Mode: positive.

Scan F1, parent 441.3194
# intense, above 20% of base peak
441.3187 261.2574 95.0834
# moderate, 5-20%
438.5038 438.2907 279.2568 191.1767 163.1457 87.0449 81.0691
Ion formula probably C25H45O6+. This scan alone may not settle the call. Eluted at 438 s.

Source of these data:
Organism or sample type: Homo sapiens
Acquired on: maXis impact HD
Study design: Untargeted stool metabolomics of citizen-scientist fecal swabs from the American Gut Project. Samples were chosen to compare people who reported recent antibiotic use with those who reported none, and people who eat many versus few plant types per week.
Extract: 90% ethanol-water
Method: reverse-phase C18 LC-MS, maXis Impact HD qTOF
Material: stool (fecal swab)
Title: American Gut Phase 1 - Metabolomics
